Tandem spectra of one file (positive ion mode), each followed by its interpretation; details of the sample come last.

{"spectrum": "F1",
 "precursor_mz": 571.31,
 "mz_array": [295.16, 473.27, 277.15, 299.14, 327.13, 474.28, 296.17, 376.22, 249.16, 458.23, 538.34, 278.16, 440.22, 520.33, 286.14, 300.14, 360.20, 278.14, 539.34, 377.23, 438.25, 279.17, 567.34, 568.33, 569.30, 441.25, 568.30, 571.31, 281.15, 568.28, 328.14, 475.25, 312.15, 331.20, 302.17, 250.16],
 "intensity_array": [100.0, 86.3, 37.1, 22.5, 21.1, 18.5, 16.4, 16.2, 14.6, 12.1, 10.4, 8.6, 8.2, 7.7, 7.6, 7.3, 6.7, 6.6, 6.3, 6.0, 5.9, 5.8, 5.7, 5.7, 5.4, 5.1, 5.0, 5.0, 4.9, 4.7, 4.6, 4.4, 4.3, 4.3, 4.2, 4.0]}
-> Tentative composition C30H43N4O7+. Confidence 0.60. Eluted at 3.0 min.
Possible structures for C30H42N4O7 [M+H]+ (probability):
- CC(C)CC(NC(=O)C(Cc1ccc(O)cc1)NC(=O)C(CC(C)C)NC(=O)C(N)Cc1ccc(O)cc1)C(=O)O: 0.31
- none of these: 0.69

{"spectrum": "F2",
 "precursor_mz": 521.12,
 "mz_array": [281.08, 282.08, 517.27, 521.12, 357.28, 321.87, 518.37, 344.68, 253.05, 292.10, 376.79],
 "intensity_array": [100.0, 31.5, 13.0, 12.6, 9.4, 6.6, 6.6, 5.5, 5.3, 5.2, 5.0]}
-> Tentatively 2,2-Bis(4-(3,4-dicarboxyphenoxy)phenyl)propane dianhydride, CC(C)(c1ccc(Oc2ccc3c(c2)C(=O)OC3=O)cc1)c1ccc(Oc2ccc3c(c2)C(=O)OC3=O)cc1 (C31H20O8, [M+H]+). Confidence 0.57. Eluted at 6.0 min.

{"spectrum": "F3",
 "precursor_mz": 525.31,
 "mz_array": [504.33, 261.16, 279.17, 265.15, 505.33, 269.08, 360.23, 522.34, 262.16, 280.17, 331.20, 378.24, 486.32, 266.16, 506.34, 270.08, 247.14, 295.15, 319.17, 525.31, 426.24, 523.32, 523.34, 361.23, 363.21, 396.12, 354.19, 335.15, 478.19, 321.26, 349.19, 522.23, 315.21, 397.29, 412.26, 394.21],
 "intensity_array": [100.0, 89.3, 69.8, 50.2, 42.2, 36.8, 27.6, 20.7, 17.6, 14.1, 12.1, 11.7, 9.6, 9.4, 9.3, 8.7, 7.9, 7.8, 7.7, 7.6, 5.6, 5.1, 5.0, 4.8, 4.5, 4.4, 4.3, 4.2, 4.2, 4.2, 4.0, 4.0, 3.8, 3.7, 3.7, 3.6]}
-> Likely formula C29H40N4O5 ([M+H]+, ion C29H41N4O5+). A better scan would help confirm this. Confidence 0.75. Eluted at 4.3 min.

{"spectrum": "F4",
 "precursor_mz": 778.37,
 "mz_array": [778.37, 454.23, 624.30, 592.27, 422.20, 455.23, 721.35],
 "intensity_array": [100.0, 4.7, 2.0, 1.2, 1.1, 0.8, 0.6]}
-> Likely formula C34H51N9O12 ([M+H]+, ion C34H52N9O12+). Confidence 0.85. Eluted at 1.2 min.
Possible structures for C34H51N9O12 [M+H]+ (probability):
- CC(NC(=O)C1CCCN1C(=O)CNC(=O)C1CC(O)CN1C(=O)C1CCCN1C(=O)CNC(=O)C1CC(O)CN1C(=O)C1CCCN1C(=O)CN)C(=O)O (in silico): 0.12
- none of these: 0.88

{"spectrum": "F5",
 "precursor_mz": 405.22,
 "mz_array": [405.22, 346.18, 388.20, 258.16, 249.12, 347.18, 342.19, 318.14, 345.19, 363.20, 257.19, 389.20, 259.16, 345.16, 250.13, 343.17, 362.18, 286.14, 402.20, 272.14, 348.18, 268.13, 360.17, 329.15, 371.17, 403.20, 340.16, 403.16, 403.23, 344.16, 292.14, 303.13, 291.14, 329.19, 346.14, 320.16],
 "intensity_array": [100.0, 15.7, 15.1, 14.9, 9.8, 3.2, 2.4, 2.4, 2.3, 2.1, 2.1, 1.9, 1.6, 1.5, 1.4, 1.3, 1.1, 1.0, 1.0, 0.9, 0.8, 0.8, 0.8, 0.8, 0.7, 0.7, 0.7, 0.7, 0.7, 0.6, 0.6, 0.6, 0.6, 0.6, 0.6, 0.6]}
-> Tentative composition C19H29N6O4+. Confidence 0.64. Eluted at 1.2 min.
Possible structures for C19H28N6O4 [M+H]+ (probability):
- CC1OC(C(N)CCCNC(=N)N)=NC1C(=O)NC(Cc1ccccc1)C(=O)O: 0.10
- none of these: 0.90

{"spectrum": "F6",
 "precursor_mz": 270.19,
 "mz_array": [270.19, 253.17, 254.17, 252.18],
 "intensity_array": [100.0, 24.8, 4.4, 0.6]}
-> Tentative composition C12H24N5O2+. Confidence 0.83. Eluted at 0.8 min.

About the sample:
Organism: Fungus (unidentified, possibly Aspergillus)
Run details: setting: brine lake
Accession: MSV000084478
